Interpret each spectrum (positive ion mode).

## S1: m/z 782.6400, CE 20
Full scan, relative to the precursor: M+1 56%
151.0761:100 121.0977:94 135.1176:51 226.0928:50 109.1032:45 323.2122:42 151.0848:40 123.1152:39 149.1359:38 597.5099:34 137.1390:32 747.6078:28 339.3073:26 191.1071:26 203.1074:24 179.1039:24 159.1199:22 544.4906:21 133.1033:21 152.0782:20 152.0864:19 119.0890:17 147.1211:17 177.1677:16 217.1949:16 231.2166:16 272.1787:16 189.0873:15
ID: Precursor loses H2O + NH3 to 747.6078. Small ions: 135.1176 C10H15+. No confident formula. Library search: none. Observed at 6.4 min.

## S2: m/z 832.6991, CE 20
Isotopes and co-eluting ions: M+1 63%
397.3812:100[C29H49+] 398.3831:29 147.1210:9 149.1341:6 135.1136:6 189.1455:6 243.2100:6[C18H27+] 229.1920:5 287.2829:4 161.1372:4 261.2530:4 203.1809:3 161.1261:3 109.1065:3 401.2717:3 165.1654:3 399.3886:3 109.0989:3 189.1593:3 163.1480:2 402.3003:2 405.0319:2
ID: [M+NH4]+ of C51H90O7: Sitoindoside I, CCCCCCCCCCCCCCCC(=O)OCC1OC(OC2CCC3(C)C(=CCC4C3CCC3(C)C(C(C)CCC(CC)C(C)C)CCC43)C2)C(O)C(O)C1O, or an isomer much like it. Likely class: Steroids and steroid derivatives. A better scan would help confirm this. (p = 0.93). Observed at 6.4 min.
Chance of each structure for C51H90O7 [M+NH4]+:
- Sitoindoside I, CCCCCCCCCCCCCCCC(=O)OCC1OC(OC2CCC3(C)C(=CCC4C3CCC3(C)C(C(C)CCC(CC)C(C)C)CCC43)C2)C(O)C(O)C1O (93%)
- something else (7%)

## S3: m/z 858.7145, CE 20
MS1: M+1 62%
397.3819:100[C29H49+] 398.3855:31 147.1173:13[C11H15+] 161.1369:7 138.1361:6 109.1030:5 241.1833:5 189.1617:5 135.1175:5[C10H15+] 287.2713:4 391.2860:4[C24H39O4+] 261.2632:4 161.1308:4 299.2695:3 409.2988:3 587.4558:3 373.2589:3 263.2282:3 145.0622:3 373.3349:2 399.3796:2 215.1842:2 175.1468:2 400.3945:2 165.1637:2
ID: [M+NH4]+ of C53H92O7; a weak lead is Sitoindoside II, CCCCCCCCC=CCCCCCCCC(=O)OCC1OC(OC2CCC3(C)C(=CCC4C3CCC3(C)C(C(C)CCC(CC)C(C)C)CCC43)C2)C(O)C(O)C1O or something close to it. Likely class: Steroids and steroid derivatives. (p = 0.53). Observed at 6.4 min.
Chance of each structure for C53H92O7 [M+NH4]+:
- Sitoindoside II, CCCCCCCCC=CCCCCCCCC(=O)OCC1OC(OC2CCC3(C)C(=CCC4C3CCC3(C)C(C(C)CCC(CC)C(C)C)CCC43)C2)C(O)C(O)C1O (53%)
- something else (47%)

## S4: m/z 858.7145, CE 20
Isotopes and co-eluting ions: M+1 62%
397.3825:100[C29H49+] 398.3862:37 397.3540:29 427.3052:10[C24H43O6+] 399.3770:9 409.2919:6 147.1153:5 161.1295:3 243.2117:3 161.1400:3 135.1174:3 203.1793:3 149.1299:3 173.1223:3 271.1721:2 105.0700:2 275.2712:2 391.2946:2
ID: Composition C53H96NO7+; not identified further. Likely class: Steroids and steroid derivatives. A better scan would help confirm this. (p = 0.96). Observed at 6.4 min.

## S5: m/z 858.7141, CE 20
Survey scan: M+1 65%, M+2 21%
397.3850:100[C29H49+] 398.3860:30 205.0651:12[C15H9O+] 243.2169:7 149.1335:7[C11H17+] 135.1180:6 409.2865:6[C31H37+] 391.2899:6 161.1282:5 373.2594:5[C20H37O6+] 121.1001:4 137.1221:4 161.1363:4 257.2305:4 271.2402:3 217.1967:3 147.1154:3 175.1595:3 215.1894:3 313.2870:3 165.1694:3 147.1225:3 399.4087:3 399.3779:3 109.1099:3 175.1445:3 217.1551:3 163.1450:3
ID: [M+NH4]+ of C53H92O7: Sitoindoside II, CCCCCCCCC=CCCCCCCCC(=O)OCC1OC(OC2CCC3(C)C(=CCC4C3CCC3(C)C(C(C)CCC(CC)C(C)C)CCC43)C2)C(O)C(O)C1O, or an isomer much like it. Likely class: Steroids and steroid derivatives. A better scan would help confirm this. (p = 0.91). Observed at 6.4 min.
Chance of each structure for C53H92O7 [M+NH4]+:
- Sitoindoside II, CCCCCCCCC=CCCCCCCCC(=O)OCC1OC(OC2CCC3(C)C(=CCC4C3CCC3(C)C(C(C)CCC(CC)C(C)C)CCC43)C2)C(O)C(O)C1O (37%)
- something else (63%)

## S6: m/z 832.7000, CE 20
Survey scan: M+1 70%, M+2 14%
397.3820:100[C29H49+] 398.3877:22 401.2853:10[C29H37O+] 161.1338:8 147.1193:7 287.2642:5 135.1147:5 239.2385:5[C16H31O+] 690.6275:4[C40H84NO7+] 398.4117:4 262.2691:3 149.1371:3 243.2146:3 179.1796:3 105.0724:3 263.2831:3 215.1827:2 229.2072:2 175.1429:2 690.6649:2 137.1310:2 247.2411:2
ID: [M+NH4]+ of C51H90O7; a weak lead is Sitoindoside I, CCCCCCCCCCCCCCCC(=O)OCC1OC(OC2CCC3(C)C(=CCC4C3CCC3(C)C(C(C)CCC(CC)C(C)C)CCC43)C2)C(O)C(O)C1O or something close to it. Likely class: Steroids and steroid derivatives. A better scan would help confirm this. (p = 0.50). Observed at 6.4 min.
Chance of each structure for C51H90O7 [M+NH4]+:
- Sitoindoside I, CCCCCCCCCCCCCCCC(=O)OCC1OC(OC2CCC3(C)C(=CCC4C3CCC3(C)C(C(C)CCC(CC)C(C)C)CCC43)C2)C(O)C(O)C1O (50%)
- CCC(CCC(C)C1CCC2C3CC=C4CC(OC5OC(COC(=O)CCCCCCCCCCCCC(C)C)C(O)C(O)C5O)CCC4(C)C3CCC12C)C(C)C (3%)
- something else (47%)

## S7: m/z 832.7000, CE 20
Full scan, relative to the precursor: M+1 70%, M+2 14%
397.3854:100[C29H49+] 397.3652:87[C25H49O3+] 397.3998:37 203.1672:25[C14H21N+•] 398.3819:24 175.1535:19 689.6414:18[C45H85O4+] 308.2895:18 691.6460:16 239.2422:13 135.1245:12 398.4063:11 123.1215:11 401.2862:10[C29H37O+] 233.2331:9 816.7160:8 147.1182:8 161.1314:8 399.3663:8 257.2567:8 383.2809:8[C22H39O5+] 243.2082:8 248.8181:7 109.1011:7[C8H13+] 179.1811:6 690.6379:6[C44H84NO4+] 398.4263:6 189.1606:6
ID: Composition C51H94NO7+; not identified further. Likely class: Steroids and steroid derivatives. A better scan would help confirm this. (p = 0.98). Observed at 6.4 min.

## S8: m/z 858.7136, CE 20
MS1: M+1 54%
397.3819:100[C29H49+] 398.3875:32 149.1293:11 161.1365:10 123.1177:6[C9H15+] 826.6760:5 427.3119:5 287.2751:5[C21H35+] 409.2866:5[C31H37+] 261.2559:4 135.1177:4 399.3925:3 243.2110:3 147.1210:3 229.2007:3 315.3033:3 410.2959:3 176.1557:3 265.2576:2 400.0946:2 175.1520:2 825.6881:2 191.1894:2 215.1841:2 151.1500:2 201.1659:2
ID: [M+NH4]+ of C53H92O7; a weak lead is Sitoindoside II, CCCCCCCCC=CCCCCCCCC(=O)OCC1OC(OC2CCC3(C)C(=CCC4C3CCC3(C)C(C(C)CCC(CC)C(C)C)CCC43)C2)C(O)C(O)C1O or something close to it. Likely class: Steroids and steroid derivatives. (p = 0.53). Observed at 6.4 min.
Chance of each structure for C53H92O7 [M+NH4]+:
- Sitoindoside II, CCCCCCCCC=CCCCCCCCC(=O)OCC1OC(OC2CCC3(C)C(=CCC4C3CCC3(C)C(C(C)CCC(CC)C(C)C)CCC43)C2)C(O)C(O)C1O (53%)
- something else (47%)

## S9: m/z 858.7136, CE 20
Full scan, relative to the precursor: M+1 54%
397.3845:100[C29H49+] 398.3841:36 161.1315:15[C12H17+] 399.3863:9 147.1212:7 203.1797:7[C15H23+] 175.1488:7[C13H19+] 135.1175:7[C10H15+] 271.2343:5 409.2930:5[C24H41O5+] 397.3472:4[C28H45O+] 149.1390:4 826.6913:4 391.2648:3 243.2169:3 107.0846:3 315.3016:3 161.1421:3 193.1951:3 189.1618:2 391.3010:2 366.1346:2 397.4298:2 337.2722:2
ID: Likely Sitoindoside II, CCCCCCCCC=CCCCCCCCC(=O)OCC1OC(OC2CCC3(C)C(=CCC4C3CCC3(C)C(C(C)CCC(CC)C(C)C)CCC43)C2)C(O)C(O)C1O or a close isomer (C53H92O7, [M+NH4]+). Likely class: Steroids and steroid derivatives. (p = 0.74). Observed at 6.4 min.
Chance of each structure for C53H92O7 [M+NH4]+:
- Sitoindoside II, CCCCCCCCC=CCCCCCCCC(=O)OCC1OC(OC2CCC3(C)C(=CCC4C3CCC3(C)C(C(C)CCC(CC)C(C)C)CCC43)C2)C(O)C(O)C1O (34%)
- CCCCCCCCCC=CCCCCCCCC(=O)OCC1OC(OC2CCC3(C)C(=CCC4C3CCC3(C)C(C(C)CCC(C)C(C)C)CCC43)C2)C(O)C(O)C1O (8%)
- C=C(C)C(CC)CCC(C)C1CCC2C3CC=C4CC(OC5OC(COC(=O)CCCCCCCCCCCCCCCCC)C(O)C(O)C5O)CCC4(C)C3CCC12C (5%)
- CCCCCCCCCCCCCCCCCCC(=O)OCC1OC(OC2CCC3(C)C(=CCC4C3CCC3(C)C(C(C)C=CC(C)C(C)C)CCC43)C2)C(O)C(O)C1O (3%)
- something else (50%)

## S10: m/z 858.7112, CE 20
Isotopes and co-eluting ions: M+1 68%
397.3830:100[C29H49+] 398.3792:24[C28H48N+] 398.3983:8[C25H52NO2+] 149.1169:7[C7H17O3+] 161.1342:6 399.3871:5 300.7818:5 147.1199:5 409.2987:5 243.2200:4 391.2806:3 257.2249:3 135.1175:3 148.1131:3 573.4728:3 189.1629:3 261.2563:3 149.1362:3 265.2667:3 302.2758:3 287.2614:3 373.2809:3 203.1869:3 175.1477:2 161.1403:2 391.2971:2 139.1852:2 165.1584:2
ID: Best ion formula, uncertain: C53H96NO7+. Likely class: Steroids and steroid derivatives. A better scan would help confirm this. (p = 0.88). Observed at 6.4 min.

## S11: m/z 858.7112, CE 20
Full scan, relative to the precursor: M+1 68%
397.3839:100[C29H49+] 398.3858:30 151.1440:7 135.1167:7[C10H15+] 243.2103:4[C18H27+] 409.2894:4[C31H37+] 161.1341:4 147.1235:3 289.2973:3 301.2898:3 203.1830:3 409.3102:2 391.2747:2 175.1563:2 427.3025:2 257.2230:2 399.3852:2 825.7092:2 175.1417:2
ID: [M+NH4]+ of C53H92O7; a weak lead is Sitoindoside II, CCCCCCCCC=CCCCCCCCC(=O)OCC1OC(OC2CCC3(C)C(=CCC4C3CCC3(C)C(C(C)CCC(CC)C(C)C)CCC43)C2)C(O)C(O)C1O or something close to it. (p = 0.54). Observed at 6.4 min.
Chance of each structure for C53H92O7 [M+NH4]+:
- Sitoindoside II, CCCCCCCCC=CCCCCCCCC(=O)OCC1OC(OC2CCC3(C)C(=CCC4C3CCC3(C)C(C(C)CCC(CC)C(C)C)CCC43)C2)C(O)C(O)C1O (54%)
- something else (46%)

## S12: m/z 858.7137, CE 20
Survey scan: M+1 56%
397.3808:100[C29H49+] 398.3853:24 161.1346:12 135.1153:8 147.1127:6 245.2177:6 261.2530:5 301.2914:4 398.3489:3 243.2045:3 299.2755:3 710.4033:3 133.1006:2 149.1255:2 399.1898:2 550.4584:2 825.7003:2 175.1466:2
ID: [M+NH4]+ of C53H92O7; a weak lead is Sitoindoside II, CCCCCCCCC=CCCCCCCCC(=O)OCC1OC(OC2CCC3(C)C(=CCC4C3CCC3(C)C(C(C)CCC(CC)C(C)C)CCC43)C2)C(O)C(O)C1O or something close to it. A better scan would help confirm this. (p = 0.69). Observed at 6.4 min.
Chance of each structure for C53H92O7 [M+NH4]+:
- Sitoindoside II, CCCCCCCCC=CCCCCCCCC(=O)OCC1OC(OC2CCC3(C)C(=CCC4C3CCC3(C)C(C(C)CCC(CC)C(C)C)CCC43)C2)C(O)C(O)C1O (28%)
- CCCCCCCCCC=CCCCCCCCC(=O)OCC1OC(OC2CCC3(C)C(=CCC4C3CCC3(C)C(C(C)CCC(C)C(C)C)CCC43)C2)C(O)C(O)C1O (4%)
- something else (68%)

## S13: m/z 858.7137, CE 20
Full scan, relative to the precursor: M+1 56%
397.3827:100[C29H49+] 398.3895:38[C29H50+•] 231.2131:11 121.1006:6[C9H13+] 161.1304:5 373.2697:5 391.2838:4[C24H39O4+] 397.3314:4[C24H45O4+] 244.1984:4 147.1230:4 135.1195:4 189.1676:4 399.3849:4 149.1264:3 301.2843:3 215.1728:3 187.1523:3 339.2384:3 163.1495:3 287.2741:3 826.6987:3 147.1117:3 257.2221:3 215.1832:3 201.1707:3 137.1301:3 315.3018:3 573.4996:2
ID: Likely Sitoindoside II, CCCCCCCCC=CCCCCCCCC(=O)OCC1OC(OC2CCC3(C)C(=CCC4C3CCC3(C)C(C(C)CCC(CC)C(C)C)CCC43)C2)C(O)C(O)C1O or a close isomer (C53H92O7, [M+NH4]+). Likely class: Steroids and steroid derivatives. (p = 0.74). Observed at 6.4 min.
Chance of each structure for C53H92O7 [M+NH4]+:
- Sitoindoside II, CCCCCCCCC=CCCCCCCCC(=O)OCC1OC(OC2CCC3(C)C(=CCC4C3CCC3(C)C(C(C)CCC(CC)C(C)C)CCC43)C2)C(O)C(O)C1O (45%)
- CCCCCCCCCC=CCCCCCCCC(=O)OCC1OC(OC2CCC3(C)C(=CCC4C3CCC3(C)C(C(C)CCC(C)C(C)C)CCC43)C2)C(O)C(O)C1O (4%)
- CCCCCCCCCCCCCCCCCCC(=O)OCC1OC(OC2CCC3(C)C(=CCC4C3CCC3(C)C(C(C)C=CC(C)C(C)C)CCC43)C2)C(O)C(O)C1O (4%)
- something else (47%)

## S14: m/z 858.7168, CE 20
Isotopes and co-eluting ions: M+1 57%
397.3822:100[C29H49+] 398.3893:41[C29H50+•] 398.3715:18 147.1201:17 391.2846:12[C24H39O4+] 399.3845:10 243.2070:8 149.1378:6 111.0766:5 257.2210:5 175.1589:5 275.2904:5 828.6663:4[C51H90NO7+ (C2H6 lost)] 587.4786:4 377.9186:4 315.3143:4 275.2730:3 165.8694:3 133.0930:3 161.1404:3 161.1281:3 409.2947:3 204.1880:3 121.9930:3 413.7686:3 257.2337:3 301.2846:3 717.4637:2
ID: Likely Sitoindoside II, CCCCCCCCC=CCCCCCCCC(=O)OCC1OC(OC2CCC3(C)C(=CCC4C3CCC3(C)C(C(C)CCC(CC)C(C)C)CCC43)C2)C(O)C(O)C1O or a close isomer (C53H92O7, [M+NH4]+). Likely class: Steroids and steroid derivatives. (p = 0.74). Observed at 6.5 min.
Chance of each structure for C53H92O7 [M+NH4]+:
- Sitoindoside II, CCCCCCCCC=CCCCCCCCC(=O)OCC1OC(OC2CCC3(C)C(=CCC4C3CCC3(C)C(C(C)CCC(CC)C(C)C)CCC43)C2)C(O)C(O)C1O (34%)
- CCCCCCCCCC=CCCCCCCCC(=O)OCC1OC(OC2CCC3(C)C(=CCC4C3CCC3(C)C(C(C)CCC(C)C(C)C)CCC43)C2)C(O)C(O)C1O (5%)
- something else (61%)

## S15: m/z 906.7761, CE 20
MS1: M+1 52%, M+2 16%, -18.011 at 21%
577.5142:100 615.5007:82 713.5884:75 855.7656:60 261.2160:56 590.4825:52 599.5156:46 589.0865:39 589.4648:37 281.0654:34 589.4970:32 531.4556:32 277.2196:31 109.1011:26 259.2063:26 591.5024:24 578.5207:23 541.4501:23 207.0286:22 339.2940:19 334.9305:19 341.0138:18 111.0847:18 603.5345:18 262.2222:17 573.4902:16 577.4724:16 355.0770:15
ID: Composition C55H104NO8+; not identified further. A better scan would help confirm this. Observed at 7.0 min.

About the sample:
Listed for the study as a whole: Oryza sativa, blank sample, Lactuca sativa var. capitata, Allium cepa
Mass spectrometer: Waters Xevo G2 Q-Tof
Sample metadata: tissue: pericarp; organism: Persea americana
Data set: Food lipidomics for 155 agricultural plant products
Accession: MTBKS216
